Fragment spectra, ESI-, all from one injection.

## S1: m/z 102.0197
**VS (> 50 %)** 102.0198 [C3H4NO3- precursor]
**S (15–50 %)** 74.0247 [C2H4NO2-] 84.0091 [C3H2NO2-]
Ion C3H4NO3-, likely [M-H]- of C3H5NO3; structure open. This scan alone may not settle the call.
Possible structures for C3H5NO3 [M-H]- (probability): N-formylglycine, O=CNCC(=O)O 39%; N-formyl-2-hydroxyacetamide, O=CNC(=O)CO 6%; 2-hydroxy-1,3-oxazolidin-5-one, O=C1CNC(O)O1 4%; 3-amino-4-hydroxyoxetan-2-one, NC1C(=O)OC1O 3%; other 48%

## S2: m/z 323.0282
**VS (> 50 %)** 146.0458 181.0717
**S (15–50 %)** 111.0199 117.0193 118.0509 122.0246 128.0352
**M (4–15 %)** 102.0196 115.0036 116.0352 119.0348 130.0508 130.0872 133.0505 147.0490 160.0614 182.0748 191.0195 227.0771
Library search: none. No confident formula. Small ions: 160.0614 C6H10NO4-, 146.0458 C5H8NO4-, 130.0508 C5H8NO3-, 128.0352 C5H6NO3-, 118.0509 C4H8NO3-, 117.0193 C4H5O4-, 111.0199 C4H3N2O2-, 102.0196 C3H4NO3-.

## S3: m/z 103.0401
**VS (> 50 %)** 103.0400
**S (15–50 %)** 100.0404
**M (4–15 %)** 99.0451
Ion formula C4H7O3-; adduct and structure open. This scan alone may not settle the call.
